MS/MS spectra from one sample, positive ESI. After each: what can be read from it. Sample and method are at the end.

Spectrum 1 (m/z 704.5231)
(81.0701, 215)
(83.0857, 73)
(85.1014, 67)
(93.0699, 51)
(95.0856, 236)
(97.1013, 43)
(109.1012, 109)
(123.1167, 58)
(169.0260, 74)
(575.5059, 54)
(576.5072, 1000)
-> Best ion formula, uncertain: C38H75NO8P+. RT = 5.6 min

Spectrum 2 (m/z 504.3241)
(263.0468, 214) "C13H12O4P+"
(319.1094, 432) "C17H20O4P+"
(375.1724, 1000) "C21H28O4P+"
(431.2348, 448) "C25H36O4P+ (loss of C4H11N)"
(487.2975, 258) "C29H44O4P+ (loss of NH3)"
-> Tentatively CC(C)(C)c1cc2c(c(C(C)(C)C)c1)OP(=O)(O)Oc1c(cc(C(C)(C)C)cc1C(C)(C)C)C2 (C29H43O4P, [M+NH4]+). RT = 5.5 min.
Chance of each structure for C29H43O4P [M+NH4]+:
- 0.63 CC(C)(C)c1cc2c(c(C(C)(C)C)c1)OP(=O)(O)Oc1c(cc(C(C)(C)C)cc1C(C)(C)C)C2
- 0.37 something else

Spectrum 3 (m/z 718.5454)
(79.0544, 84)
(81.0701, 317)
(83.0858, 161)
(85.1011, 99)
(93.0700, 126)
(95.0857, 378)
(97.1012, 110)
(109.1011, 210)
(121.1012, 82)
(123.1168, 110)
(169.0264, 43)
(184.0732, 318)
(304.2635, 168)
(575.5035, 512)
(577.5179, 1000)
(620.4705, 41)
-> By mass alone: 123.1168 C9H15+, 121.1012 C9H13+, 109.1011 C8H13+, 97.1012 C7H13+, 95.0857 C7H11+, 93.0700 C7H9+, 85.1011 C6H13+, 83.0858 C6H11+, 81.0701 C6H9+, 79.0544 C6H7+. Ranked ion formulas (unconfirmed): C39H76NO10+, score 0.27. RT = 5.5 min

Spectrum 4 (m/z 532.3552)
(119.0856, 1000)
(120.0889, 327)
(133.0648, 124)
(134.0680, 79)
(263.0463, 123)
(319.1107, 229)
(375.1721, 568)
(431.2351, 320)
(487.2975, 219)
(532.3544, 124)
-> Mass differences fit C2H7N to 487.2975. By mass alone: 119.0856 C9H11+. RT = 5.6 min

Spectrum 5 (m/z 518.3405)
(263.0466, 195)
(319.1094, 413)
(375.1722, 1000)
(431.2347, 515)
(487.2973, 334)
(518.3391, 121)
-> Mass differences fit CH5N to 487.2973. Ranked ion formulas (unconfirmed): C30H49NO4P+, score 0.36. RT = 5.5 min

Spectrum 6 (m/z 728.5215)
(79.0546, 66) "C6H7+"
(81.0701, 257) "C6H9+"
(86.0964, 106) "C5H12N+"
(93.0700, 132) "C7H9+"
(95.0856, 264) "C7H11+"
(107.0855, 104) "C8H11+"
(109.1012, 148) "C8H13+"
(121.1014, 51) "C9H13+"
(123.1168, 83) "C9H15+"
(135.1167, 55) "C10H15+"
(169.0262, 62) "C4H10O5P+"
(184.0734, 1000) "C5H15NO4P+"
(263.2371, 51) "C18H31O+"
(599.5037, 880) "C39H67O4+"
-> Best ion formula, uncertain: C40H75NO8P+. RT = 5.4 min

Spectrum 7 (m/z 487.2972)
(263.0467, 391) "C13H12O4P+"
(319.1094, 546) "C17H20O4P+"
(375.1722, 1000) "C21H28O4P+"
(431.2345, 182) "C25H36O4P+ (loss of C4H8)"
-> Tentatively CC(C)(C)c1cc2c(c(C(C)(C)C)c1)OP(=O)(O)Oc1c(cc(C(C)(C)C)cc1C(C)(C)C)C2 (C29H43O4P, [M+H]+). Class: Organic phosphoric acids and derivatives. RT = 5.5 min.
Chance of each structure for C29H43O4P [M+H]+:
- 0.54 CC(C)(C)c1cc2c(c(C(C)(C)C)c1)OP(=O)(O)Oc1c(cc(C(C)(C)C)cc1C(C)(C)C)C2
- 0.04 CC(C)(C)c1ccc2c(C(C)(C)C)c1Cc1c(C(C)(C)C)ccc(c1C(C)(C)C)OP(=O)(O)O2
- 0.04 COP1(=O)Oc2c(cc(C(C)(C)C)cc2C(C)(C)C)-c2cc(C(C)(C)C)cc(C(C)(C)C)c2O1
- 0.04 CC(C)(C)c1cc2c(c(C(C)(C)C)c1)Cc1c(cc(C(C)(C)C)cc1C(C)(C)C)OP(=O)(O)O2
- 0.34 something else

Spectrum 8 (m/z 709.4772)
(81.0701, 184) "C6H9+"
(83.0855, 49) "C6H11+"
(95.0856, 151) "C7H11+"
(97.1013, 45) "C7H13+"
(109.1015, 88) "C8H13+"
(134.9817, 819) "CH5NaO4P+"
(147.1165, 45) "C11H15+"
(575.5036, 166)
(597.4862, 1000)
(709.4753, 234) "C38H71NaO8P+ precursor"
-> Likely formula C38H71O8P ([M+Na]+, ion C38H71NaO8P+). Class: Glycerophospholipids. RT = 5.5 min.
Chance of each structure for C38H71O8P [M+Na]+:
- 0.30 CCCCCC=CCC=CCCCCCCCC(=O)OC(COC(=O)CCCCCCCCCCCCCCC)COP(=O)(O)OC
- 0.05 CCCCCC=CCC=CCCCCCCCC(=O)OCC(COP(=O)(O)OC)OC(=O)CCCCCCCCCCCCCCC (in silico)
- 0.04 CCCCCCC=CCC=CCCCCCCCC(=O)OC(COC(=O)CCCCCCCCCCCCCC)COP(=O)(O)OC
- 0.03 CCCCCC=CCC=CCCCCCCCCCC(=O)OC(COC(=O)CCCCCCCCCCCCC)COP(=O)(O)OC
- 0.58 something else

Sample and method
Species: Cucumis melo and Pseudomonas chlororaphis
Mass spectrometer: Q Exactive
Preparation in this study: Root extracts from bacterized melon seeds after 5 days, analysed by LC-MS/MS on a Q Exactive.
Sample metadata: strain: 3610; setting: root position: extremo; material: seed root; time: 5 days
Title: Bacterized roots 3
Repository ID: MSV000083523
